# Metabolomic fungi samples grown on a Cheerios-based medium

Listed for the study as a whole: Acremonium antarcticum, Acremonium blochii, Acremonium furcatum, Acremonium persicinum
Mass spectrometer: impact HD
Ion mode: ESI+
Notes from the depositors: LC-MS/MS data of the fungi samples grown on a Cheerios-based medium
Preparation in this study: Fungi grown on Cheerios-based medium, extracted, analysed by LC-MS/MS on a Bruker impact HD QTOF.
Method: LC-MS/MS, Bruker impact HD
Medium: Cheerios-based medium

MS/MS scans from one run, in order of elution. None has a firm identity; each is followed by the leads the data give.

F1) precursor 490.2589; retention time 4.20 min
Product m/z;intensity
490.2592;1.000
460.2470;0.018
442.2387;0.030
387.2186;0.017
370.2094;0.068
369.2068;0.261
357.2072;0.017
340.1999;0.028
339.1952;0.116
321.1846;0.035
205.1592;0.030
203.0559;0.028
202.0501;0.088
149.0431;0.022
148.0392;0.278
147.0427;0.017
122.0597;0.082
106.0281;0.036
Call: Likely formula C30H35NO5 ([M+H]+, ion C30H36NO5+). Estimated probability 0.77.
Peak assignments: 106.0281 C6H4NO+; 122.0597 C7H8NO+; 147.0427 C9H7O2+; 148.0392 C8H6NO2+; 202.0501 C11H8NO3+; 205.1592 C14H21O+; 321.1846 C22H25O2+; 339.1952 C22H27O3+; 357.2072 C22H29O4+; 369.2068 C23H29O4+; 442.2387 C29H32NO3+ (loss of CH4O2); 460.2470 C29H34NO4+ (loss of CH2O); 490.2592 C30H36NO5+ (precursor)
Ranked candidates for C30H35NO5 [M+H]+: decaturin C, CC1=CCC2C34CCC(O)(OC3)C(C)(C)C4CCC2(C)C12Cc1c(cc(-c3cccnc3)oc1=O)O2 0.15; CC1=CCC2C3(C)CCC(=O)C(C)(C)C3CCC2(C)C12Oc1cc(-c3cccnc3)oc(=O)c1C2O (in silico) 0.03; not listed 0.82

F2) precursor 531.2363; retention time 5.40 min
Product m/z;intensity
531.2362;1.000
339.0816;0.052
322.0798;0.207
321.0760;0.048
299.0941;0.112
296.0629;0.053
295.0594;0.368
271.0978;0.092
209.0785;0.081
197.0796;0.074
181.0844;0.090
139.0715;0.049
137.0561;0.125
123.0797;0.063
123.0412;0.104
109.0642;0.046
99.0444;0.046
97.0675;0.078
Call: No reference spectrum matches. Candidate ion formulas, none certain: C30H36NaO7+ 0.26.

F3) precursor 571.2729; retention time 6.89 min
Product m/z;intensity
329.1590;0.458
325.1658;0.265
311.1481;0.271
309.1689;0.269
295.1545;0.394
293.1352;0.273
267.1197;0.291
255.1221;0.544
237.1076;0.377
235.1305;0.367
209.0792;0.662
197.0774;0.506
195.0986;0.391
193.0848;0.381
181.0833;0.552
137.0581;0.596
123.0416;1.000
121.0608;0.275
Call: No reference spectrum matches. Candidate ion formulas, none certain: C26H44NaO12+ 0.13.

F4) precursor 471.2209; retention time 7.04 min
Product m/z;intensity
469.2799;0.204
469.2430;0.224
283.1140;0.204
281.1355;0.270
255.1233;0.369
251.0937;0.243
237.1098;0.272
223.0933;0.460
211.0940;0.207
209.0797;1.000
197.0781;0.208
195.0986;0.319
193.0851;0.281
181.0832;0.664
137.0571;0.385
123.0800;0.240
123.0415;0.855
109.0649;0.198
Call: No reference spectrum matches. No confident formula.
